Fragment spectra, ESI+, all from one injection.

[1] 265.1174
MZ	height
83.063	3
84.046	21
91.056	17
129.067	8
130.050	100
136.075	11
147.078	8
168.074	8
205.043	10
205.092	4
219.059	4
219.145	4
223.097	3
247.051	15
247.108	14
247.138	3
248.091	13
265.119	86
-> Mass differences fit NH3 to 248.091, H2O to 247.108, C5H7NO3 to 136.075. Candidate ion formulas, none certain: C13H17N2O4+ (score 0.91, explains 33%). If right, neutral C13H16N2O4, [M+H]+. Assuming C13H17N2O4+: assigned ions: 247.108 C13H15N2O3+, 136.075 C8H10NO+, 130.050 C5H8NO3+, 129.067 C5H9N2O2+. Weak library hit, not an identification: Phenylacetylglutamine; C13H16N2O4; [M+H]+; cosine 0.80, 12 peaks. Observed at 21 s.

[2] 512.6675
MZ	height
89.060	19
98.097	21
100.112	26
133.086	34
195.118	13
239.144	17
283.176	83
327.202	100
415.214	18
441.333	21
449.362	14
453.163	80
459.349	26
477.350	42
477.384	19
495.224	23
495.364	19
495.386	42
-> Low-mass fragments fit 133.086 C6H13O3+, 100.112 C6H14N+, 98.097 C6H12N+, 89.060 C4H9O2+. Observed at 46 s.

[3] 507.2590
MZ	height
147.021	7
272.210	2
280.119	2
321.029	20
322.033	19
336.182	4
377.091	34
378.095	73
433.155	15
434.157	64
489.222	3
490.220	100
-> Candidate ion formulas, none certain: C28H35N4O5+ (score 0.09, explains 67%). Observed at 124 s.

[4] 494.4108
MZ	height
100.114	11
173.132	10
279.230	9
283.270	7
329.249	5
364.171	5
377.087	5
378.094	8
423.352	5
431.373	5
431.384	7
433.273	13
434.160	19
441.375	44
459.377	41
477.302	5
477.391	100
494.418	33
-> Mass differences fit H2O + NH3 to 459.377. Low-mass fragments fit 173.132 C13H17+. Observed at 168 s.

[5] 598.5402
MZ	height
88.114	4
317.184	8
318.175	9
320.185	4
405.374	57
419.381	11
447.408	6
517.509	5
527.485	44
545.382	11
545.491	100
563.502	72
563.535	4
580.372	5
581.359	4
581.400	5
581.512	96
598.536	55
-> Candidate ion formulas, none certain: C36H72NO5+ (score 0.96, explains 55%). If right, neutral C36H68O5, [M+NH4]+. Assuming C36H72NO5+: fragment formulas: 581.512 C36H69O5+, 563.502 C36H67O4+, 545.491 C36H65O3+, 527.485 C36H63O2+. Observed at 235 s.

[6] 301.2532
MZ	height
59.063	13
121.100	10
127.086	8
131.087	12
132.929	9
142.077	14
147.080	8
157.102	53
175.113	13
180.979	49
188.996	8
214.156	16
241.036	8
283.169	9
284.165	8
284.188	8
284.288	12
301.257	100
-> Low-mass fragments fit 157.102 C12H13+. Observed at 249 s.

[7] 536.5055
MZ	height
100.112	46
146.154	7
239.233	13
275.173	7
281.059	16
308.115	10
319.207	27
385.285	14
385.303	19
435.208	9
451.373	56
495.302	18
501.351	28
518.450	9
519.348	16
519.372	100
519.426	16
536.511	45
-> Low-mass fragments fit 146.154 C8H20NO+, 100.112 C6H14N+. Observed at 271 s.

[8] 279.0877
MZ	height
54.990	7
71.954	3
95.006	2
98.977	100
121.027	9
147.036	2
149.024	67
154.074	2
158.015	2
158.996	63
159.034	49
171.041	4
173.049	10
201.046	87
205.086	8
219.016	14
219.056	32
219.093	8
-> Reads as metal adduct ion. Observed at 428 s.

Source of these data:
Species: Homo sapiens
Study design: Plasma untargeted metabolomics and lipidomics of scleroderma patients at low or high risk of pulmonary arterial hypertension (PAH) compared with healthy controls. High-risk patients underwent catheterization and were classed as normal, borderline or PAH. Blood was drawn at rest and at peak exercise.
Run details: material: plasma; treatment: peak exercise; clinical group: healthy control; method: reversed-phase LC-MS, positive mode, QTOF
Project: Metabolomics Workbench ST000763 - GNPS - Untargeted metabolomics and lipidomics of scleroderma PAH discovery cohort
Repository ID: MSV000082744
